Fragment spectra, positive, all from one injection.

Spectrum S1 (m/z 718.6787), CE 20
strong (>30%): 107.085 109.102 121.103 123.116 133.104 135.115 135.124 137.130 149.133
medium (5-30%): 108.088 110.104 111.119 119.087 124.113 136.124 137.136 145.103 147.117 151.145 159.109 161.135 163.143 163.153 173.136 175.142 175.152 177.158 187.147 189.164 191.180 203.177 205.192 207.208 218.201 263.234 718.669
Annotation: Tentative formulas, best first: C48H89NNaO+, score 0.33. Fragments with one fitting formula: 147.117 C11H15+, 124.113 C8H14N+, 109.102 C8H13+, 107.085 C8H11+. Observed at 7.0 min.

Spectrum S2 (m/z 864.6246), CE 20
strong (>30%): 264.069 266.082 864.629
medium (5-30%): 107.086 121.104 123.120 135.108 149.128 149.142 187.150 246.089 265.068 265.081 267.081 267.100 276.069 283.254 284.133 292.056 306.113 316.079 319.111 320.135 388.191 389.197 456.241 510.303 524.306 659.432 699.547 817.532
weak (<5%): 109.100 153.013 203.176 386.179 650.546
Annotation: Fragments with one fitting formula: 107.086 C8H11+. Observed at 7.0 min.

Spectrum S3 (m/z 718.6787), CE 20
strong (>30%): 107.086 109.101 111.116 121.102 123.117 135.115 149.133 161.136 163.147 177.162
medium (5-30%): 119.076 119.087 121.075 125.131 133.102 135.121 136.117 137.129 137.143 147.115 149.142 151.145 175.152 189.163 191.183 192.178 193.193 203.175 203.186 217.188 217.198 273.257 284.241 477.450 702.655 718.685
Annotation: Fragments with one fitting formula: 111.116 C8H15+, 109.101 C8H13+, 107.086 C8H11+. Observed at 7.0 min.

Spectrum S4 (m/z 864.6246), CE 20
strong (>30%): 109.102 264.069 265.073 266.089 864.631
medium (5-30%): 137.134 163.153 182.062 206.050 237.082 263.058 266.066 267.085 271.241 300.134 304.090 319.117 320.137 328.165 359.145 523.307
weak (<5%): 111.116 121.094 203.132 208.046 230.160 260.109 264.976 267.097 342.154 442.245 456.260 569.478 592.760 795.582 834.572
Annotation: Fragments with one fitting formula: 137.134 C10H17+, 109.102 C8H13+. Observed at 7.0 min.

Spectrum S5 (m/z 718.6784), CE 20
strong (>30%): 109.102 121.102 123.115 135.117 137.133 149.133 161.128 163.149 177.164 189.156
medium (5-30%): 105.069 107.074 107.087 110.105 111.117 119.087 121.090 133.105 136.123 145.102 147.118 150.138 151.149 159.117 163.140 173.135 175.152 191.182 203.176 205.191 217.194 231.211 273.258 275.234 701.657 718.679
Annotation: Fragments with one fitting formula: 163.149 C12H19+, 159.117 C12H15+, 151.149 C11H19+, 147.118 C11H15+, 137.133 C10H17+, 111.117 C8H15+, 109.102 C8H13+. Observed at 7.0 min.

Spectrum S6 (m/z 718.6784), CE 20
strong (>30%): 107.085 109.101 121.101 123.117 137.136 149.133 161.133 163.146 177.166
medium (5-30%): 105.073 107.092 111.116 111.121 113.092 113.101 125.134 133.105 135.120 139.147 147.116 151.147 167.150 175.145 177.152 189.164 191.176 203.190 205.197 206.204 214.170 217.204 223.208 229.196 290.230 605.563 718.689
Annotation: Tentative formulas, best first: C45H88N3O3+, score 0.36. Fragments with one fitting formula: 161.133 C12H17+, 147.116 C11H15+, 125.134 C9H17+, 111.116 C8H15+, 109.101 C8H13+. Observed at 7.0 min.

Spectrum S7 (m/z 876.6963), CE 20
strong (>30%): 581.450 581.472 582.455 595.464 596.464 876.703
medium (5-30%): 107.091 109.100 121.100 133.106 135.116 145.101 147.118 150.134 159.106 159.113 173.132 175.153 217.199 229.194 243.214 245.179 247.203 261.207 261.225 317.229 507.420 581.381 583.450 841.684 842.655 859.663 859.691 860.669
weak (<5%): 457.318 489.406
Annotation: Composition C56H94NO6+; not identified further. A better scan would help confirm this. Observed at 7.0 min.

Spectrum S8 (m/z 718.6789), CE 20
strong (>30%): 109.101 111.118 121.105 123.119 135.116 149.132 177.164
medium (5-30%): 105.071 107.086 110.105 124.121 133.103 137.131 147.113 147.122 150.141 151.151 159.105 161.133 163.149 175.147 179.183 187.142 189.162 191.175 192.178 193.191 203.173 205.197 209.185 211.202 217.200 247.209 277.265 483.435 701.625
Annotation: Fragments with one fitting formula: 163.149 C12H19+, 161.133 C12H17+, 109.101 C8H13+, 107.086 C8H11+. Observed at 7.0 min.

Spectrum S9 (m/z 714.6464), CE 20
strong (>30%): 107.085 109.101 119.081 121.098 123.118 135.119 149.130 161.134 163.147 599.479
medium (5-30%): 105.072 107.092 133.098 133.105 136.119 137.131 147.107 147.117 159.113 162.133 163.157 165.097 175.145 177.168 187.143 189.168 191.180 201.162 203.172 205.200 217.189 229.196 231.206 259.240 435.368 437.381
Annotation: Fragments with one fitting formula: 147.117 C11H15+, 119.081 C4H11N2O2+, 109.101 C8H13+. Observed at 7.0 min.

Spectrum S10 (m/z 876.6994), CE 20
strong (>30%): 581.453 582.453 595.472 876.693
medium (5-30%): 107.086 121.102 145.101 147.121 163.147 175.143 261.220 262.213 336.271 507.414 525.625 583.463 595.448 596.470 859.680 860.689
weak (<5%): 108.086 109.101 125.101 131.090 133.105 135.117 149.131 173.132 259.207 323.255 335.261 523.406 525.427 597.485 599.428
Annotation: Ion formula probably C56H94NO6+. Observed at 7.0 min.
Fragment ions: 107.086 C8H11+ | 109.101 C8H13+ | 145.101 C11H13+ | 163.147 C12H19+ | 259.207 C18H27O+ | 261.220 C18H29O+ | 336.271 C24H34N+ | 581.453 C38H61O4+ | 582.453 C37H60NO4+ | 583.463 C37H61NO4+• | 595.472 C39H63O4+ | 596.470 C38H62NO4+ | 599.428 C37H59O6+ | 859.680 C56H91O6+ loss of NH3

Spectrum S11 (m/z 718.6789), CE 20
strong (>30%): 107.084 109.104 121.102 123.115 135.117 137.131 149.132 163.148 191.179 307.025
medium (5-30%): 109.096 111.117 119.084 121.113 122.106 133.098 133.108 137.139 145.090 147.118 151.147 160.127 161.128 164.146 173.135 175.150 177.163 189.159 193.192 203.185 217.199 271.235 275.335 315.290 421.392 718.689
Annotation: Fragments with one fitting formula: 111.117 C8H15+. Observed at 7.0 min.

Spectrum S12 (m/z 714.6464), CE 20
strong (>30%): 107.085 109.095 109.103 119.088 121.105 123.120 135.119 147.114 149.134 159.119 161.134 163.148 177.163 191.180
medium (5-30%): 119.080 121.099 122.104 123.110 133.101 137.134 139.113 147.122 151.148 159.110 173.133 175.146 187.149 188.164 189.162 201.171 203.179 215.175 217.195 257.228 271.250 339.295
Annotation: Fragments with one fitting formula: 173.133 C13H17+, 163.148 C12H19+, 151.148 C11H19+, 139.113 C9H15O+, 107.085 C8H11+. Observed at 7.0 min.

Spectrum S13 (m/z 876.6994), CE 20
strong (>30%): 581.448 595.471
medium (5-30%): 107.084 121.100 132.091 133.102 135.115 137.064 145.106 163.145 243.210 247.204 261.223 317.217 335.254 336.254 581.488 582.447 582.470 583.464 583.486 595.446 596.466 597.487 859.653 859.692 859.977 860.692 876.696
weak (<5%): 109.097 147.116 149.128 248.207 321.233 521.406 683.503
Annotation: Composition C56H94NO6+; not identified further. Likely class: Glycerolipids. A better scan would help confirm this. Observed at 7.0 min.
Fragment ions: 147.116 C11H15+ | 243.210 C18H27+ | 261.223 C18H29O+ | 336.254 C20H34NO3+ | 581.448 C37H59NO4+• | 582.470 C34H64NO6+ | 583.486 C42H63O+ | 595.471 C39H63O4+ | 596.466 C38H62NO4+ | 597.487 C39H65O4+

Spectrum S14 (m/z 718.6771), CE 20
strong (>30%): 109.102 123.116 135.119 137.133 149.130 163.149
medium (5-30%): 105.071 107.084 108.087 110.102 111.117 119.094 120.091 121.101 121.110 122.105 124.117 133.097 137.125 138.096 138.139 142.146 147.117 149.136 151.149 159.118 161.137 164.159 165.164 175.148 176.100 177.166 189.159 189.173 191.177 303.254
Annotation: Fragments with one fitting formula: 165.164 C12H21+, 163.149 C12H19+, 159.118 C12H15+, 151.149 C11H19+, 147.117 C11H15+, 137.133 C10H17+, 111.117 C8H15+, 109.102 C8H13+, 105.071 C8H9+. Observed at 7.0 min.

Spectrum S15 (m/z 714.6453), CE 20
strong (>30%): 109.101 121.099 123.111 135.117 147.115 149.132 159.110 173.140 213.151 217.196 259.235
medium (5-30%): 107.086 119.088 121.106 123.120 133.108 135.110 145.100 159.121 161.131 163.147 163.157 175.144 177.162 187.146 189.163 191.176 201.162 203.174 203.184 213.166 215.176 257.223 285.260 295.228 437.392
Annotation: Fragments with one fitting formula: 109.101 C8H13+, 107.086 C8H11+. Observed at 7.0 min.

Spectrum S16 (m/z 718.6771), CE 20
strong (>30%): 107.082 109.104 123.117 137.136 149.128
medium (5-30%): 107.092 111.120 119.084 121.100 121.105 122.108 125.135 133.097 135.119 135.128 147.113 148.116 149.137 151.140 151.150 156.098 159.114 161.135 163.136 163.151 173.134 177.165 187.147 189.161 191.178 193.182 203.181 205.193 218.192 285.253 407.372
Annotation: Fragments with one fitting formula: 173.134 C13H17+. Observed at 7.0 min.

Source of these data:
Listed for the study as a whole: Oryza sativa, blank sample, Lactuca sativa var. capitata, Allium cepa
Acquired on: Waters Xevo G2 Q-Tof
This injection: organism: Laurus nobilis; tissue: leaf
Study: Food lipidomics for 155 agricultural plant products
